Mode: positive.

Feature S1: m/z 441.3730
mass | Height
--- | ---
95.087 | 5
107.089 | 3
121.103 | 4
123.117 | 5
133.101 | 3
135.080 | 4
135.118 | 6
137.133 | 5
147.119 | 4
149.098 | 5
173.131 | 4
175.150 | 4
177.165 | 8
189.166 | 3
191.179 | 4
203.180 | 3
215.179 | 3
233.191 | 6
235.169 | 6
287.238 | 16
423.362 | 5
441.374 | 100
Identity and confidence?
[M+H]+ of C30H48O2; probably 11-oxo-alpha-amyrin, CC1CCC2(C)CCC3(C)C(=CC(=O)C4C5(C)CCC(O)C(C)(C)C5CCC43C)C2C1C or a near isomer. Class: Prenol lipids. (p = 0.79). tR 9.4 min.
Chance of each structure for C30H48O2 [M+H]+: 11-oxo-alpha-amyrin, CC1CCC2(C)CCC3(C)C(=CC(=O)C4C5(C)CCC(O)C(C)(C)C5CCC43C)C2C1C, p=0.46 | 11-oxo-beta-amyrin, CC1(C)CCC2(C)CCC3(C)C(=CC(=O)C4C5(C)CCC(O)C(C)(C)C5CCC43C)C2C1, p=0.30 | none of these, p=0.24
Fragment ions: 441.374 = C30H49O2+ (precursor) | 287.238 = C20H31O+ | 233.191 = C16H25O+ | 203.180 = C15H23+ | 189.166 = C14H21+ | 177.165 = C13H21+ | 175.150 = C13H19+ | 149.098 = C10H13O+ | 137.133 = C10H17+ | 135.118 = C10H15+ | 135.080 = C9H11O+ | 133.101 = C10H13+ | 123.117 = C9H15+ | 121.103 = C9H13+ | 95.087 = C7H11+

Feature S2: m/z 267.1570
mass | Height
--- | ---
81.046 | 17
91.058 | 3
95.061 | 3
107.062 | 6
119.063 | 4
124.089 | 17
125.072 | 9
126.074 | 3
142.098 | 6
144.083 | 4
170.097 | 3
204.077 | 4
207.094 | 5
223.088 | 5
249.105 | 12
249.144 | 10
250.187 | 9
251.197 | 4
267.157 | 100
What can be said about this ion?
Fragments with one fitting formula: 170.097 C12H12N+, 142.098 C6H12N3O+, 95.061 C5H7N2+. Formula: undetermined. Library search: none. tR 3.8 min.

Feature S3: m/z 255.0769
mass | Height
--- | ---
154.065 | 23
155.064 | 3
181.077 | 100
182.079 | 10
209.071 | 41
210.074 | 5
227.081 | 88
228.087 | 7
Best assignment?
Ion formula probably C14H11N2O3+. The call may need more than this one scan. tR 5.0 min.

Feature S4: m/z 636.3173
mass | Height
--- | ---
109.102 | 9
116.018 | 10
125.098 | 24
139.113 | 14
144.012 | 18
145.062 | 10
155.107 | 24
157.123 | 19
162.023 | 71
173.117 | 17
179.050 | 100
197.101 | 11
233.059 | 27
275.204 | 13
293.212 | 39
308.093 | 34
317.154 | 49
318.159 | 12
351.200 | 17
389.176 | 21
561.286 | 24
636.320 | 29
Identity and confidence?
Ion C28H50N3O11S+, likely [M+H]+ of C28H49N3O11S; structure open. (p = 0.73). tR 4.7 min.
Fragment ions: 636.320 = C28H50N3O11S+ (precursor) | 561.286 = C26H45N2O9S+ (C2H5NO2 lost) | 389.176 = C17H29N2O6S+ | 351.200 = C20H31O3S+ | 293.212 = C18H29O3+ | 197.101 = C11H17OS+ | 162.023 = C5H8NO3S+ | 157.123 = C9H17O2+ | 155.107 = C9H15O2+ | 145.062 = C5H9N2O3+ | 144.012 = C5H6NO2S+ | 139.113 = C9H15O+ | 125.098 = C8H13O+ | 109.102 = C8H13+

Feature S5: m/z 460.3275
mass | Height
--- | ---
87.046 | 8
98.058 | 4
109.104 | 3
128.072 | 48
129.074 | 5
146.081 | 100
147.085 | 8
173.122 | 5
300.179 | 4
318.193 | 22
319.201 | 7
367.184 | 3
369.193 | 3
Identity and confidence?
Fragments with one fitting formula: 146.081 C6H12NO3+, 128.072 C6H10NO2+. Formula candidates: C24H46NO7+ (55% of fragment height). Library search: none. tR 5.5 min.

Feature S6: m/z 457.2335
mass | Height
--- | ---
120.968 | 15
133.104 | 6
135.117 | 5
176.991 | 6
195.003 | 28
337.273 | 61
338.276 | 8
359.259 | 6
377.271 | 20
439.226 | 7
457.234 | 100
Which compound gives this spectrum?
A weak lead: LPA 18:2, C21H39O7P, [M+Na]+. tR 7.1 min.

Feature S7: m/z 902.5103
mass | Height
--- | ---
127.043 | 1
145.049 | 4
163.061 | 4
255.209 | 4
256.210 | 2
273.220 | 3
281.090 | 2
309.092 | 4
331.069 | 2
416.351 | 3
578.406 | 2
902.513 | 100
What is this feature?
Tentatively CC1CCC2(NC1)OC1CC3C4CCC5CC(OC6OC(CO)C(OC7OC(CO)C(O)C(O)C7OC7OC(CO)C(O)C(O)C7O)C(O)C6O)CCC5(C)C4CCC3(C)C1C2C or a related isomer (C45H75NO17, [M+H]+). (p = 0.51). tR 4.5 min.
Chance of each structure for C45H75NO17 [M+H]+: CC1CCC2(NC1)OC1CC3C4CCC5CC(OC6OC(CO)C(OC7OC(CO)C(O)C(O)C7OC7OC(CO)C(O)C(O)C7O)C(O)C6O)CCC5(C)C4CCC3(C)C1C2C, p=0.42 | CC1CCC2(NC1)OC1CC3C4CCC5(C)CCC(OC6OC(CO)C(OC7OC(CO)C(O)C(O)C7OC7OC(CO)C(O)C(O)C7O)C(O)C6O)CC5C4CCC3(C)C1C2C, p=0.06 | none of these, p=0.52
Fragment ions: 902.513 = C45H76NO17+ (precursor) | 331.069 = C13H15O10+ | 309.092 = C22H13O2+ | 281.090 = C10H17O9+ | 163.061 = C6H11O5+ | 127.043 = C9H5N+•

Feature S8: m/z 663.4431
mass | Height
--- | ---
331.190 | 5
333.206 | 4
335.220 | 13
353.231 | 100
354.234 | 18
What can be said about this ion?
Formula candidates: C36H64NaO9+ (90% of fragment height). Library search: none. tR 5.6 min.

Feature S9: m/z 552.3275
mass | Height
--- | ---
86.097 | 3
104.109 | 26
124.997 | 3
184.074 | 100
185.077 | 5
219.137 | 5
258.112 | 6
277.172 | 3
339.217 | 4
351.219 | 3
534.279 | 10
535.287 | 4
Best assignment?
A weak lead: LPC 18:2;O2, C26H50NO9P, [M+H]+. (p = 0.88). tR 4.8 min.
Fragment ions: 339.217 = C19H31O5+ | 258.112 = C8H21NO6P+ | 184.074 = C5H15NO4P+

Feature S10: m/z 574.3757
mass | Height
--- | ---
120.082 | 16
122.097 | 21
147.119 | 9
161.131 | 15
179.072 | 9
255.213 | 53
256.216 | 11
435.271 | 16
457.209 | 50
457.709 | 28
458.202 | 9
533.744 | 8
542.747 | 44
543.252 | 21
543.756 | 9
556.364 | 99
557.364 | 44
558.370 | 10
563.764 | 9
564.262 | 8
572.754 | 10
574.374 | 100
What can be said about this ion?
Fragments with one fitting formula: 122.097 C8H12N+, 120.082 C8H10N+. Formula: undetermined. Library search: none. tR 4.2 min.

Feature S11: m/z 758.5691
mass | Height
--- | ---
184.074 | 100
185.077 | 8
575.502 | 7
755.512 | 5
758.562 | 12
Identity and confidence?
Probably PC 34:2, C42H80NO8P, as [M+H]+. (p = 0.88). tR 8.9 min.
Fragment ions: 184.074 = C5H15NO4P+

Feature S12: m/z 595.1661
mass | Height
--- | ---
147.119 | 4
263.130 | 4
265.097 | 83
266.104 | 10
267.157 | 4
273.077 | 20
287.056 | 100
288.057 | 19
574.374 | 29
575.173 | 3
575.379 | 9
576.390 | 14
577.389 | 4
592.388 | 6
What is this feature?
Ion formula C27H31O15+; adduct and structure open. tR 3.9 min.

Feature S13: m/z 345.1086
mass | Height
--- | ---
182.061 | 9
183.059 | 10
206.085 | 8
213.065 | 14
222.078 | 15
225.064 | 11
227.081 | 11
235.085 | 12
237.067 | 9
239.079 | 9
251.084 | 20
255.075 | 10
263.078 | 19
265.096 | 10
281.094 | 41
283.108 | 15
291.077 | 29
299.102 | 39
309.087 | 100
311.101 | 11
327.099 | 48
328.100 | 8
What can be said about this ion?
Ion C17H17N2O6+, likely [M+H]+ of C17H16N2O6; structure open. tR 4.2 min.

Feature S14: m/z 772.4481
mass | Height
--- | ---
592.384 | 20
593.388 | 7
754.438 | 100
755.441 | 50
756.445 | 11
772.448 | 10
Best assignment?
Ion formula probably C39H66NO14+. tR 3.8 min.

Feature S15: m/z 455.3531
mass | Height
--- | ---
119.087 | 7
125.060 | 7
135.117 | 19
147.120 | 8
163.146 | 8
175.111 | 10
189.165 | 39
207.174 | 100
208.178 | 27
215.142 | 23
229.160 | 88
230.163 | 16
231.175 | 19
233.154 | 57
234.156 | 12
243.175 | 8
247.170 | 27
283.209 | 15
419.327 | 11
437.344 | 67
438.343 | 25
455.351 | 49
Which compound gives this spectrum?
Ion formula probably C30H47O3+. tR 8.1 min.

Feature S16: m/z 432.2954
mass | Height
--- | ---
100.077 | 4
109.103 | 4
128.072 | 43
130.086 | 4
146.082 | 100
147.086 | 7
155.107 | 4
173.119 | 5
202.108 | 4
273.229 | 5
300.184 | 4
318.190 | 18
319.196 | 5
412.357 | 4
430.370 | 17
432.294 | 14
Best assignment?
Ion formula probably C22H42NO7+. (p = 0.76). tR 4.7 min.
Fragment ions: 432.294 = C22H42NO7+ (precursor) | 173.119 = C9H17O3+ | 146.082 = C6H12NO3+ | 130.086 = C6H12NO2+ | 128.072 = C6H10NO2+

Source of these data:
Source given for the study: food metagenome
Acquired on: maXis
Sample metadata: material: tomato; method: C18 reversed-phase UHPLC, maXis Impact, positive mode; extract: ethanol
Title: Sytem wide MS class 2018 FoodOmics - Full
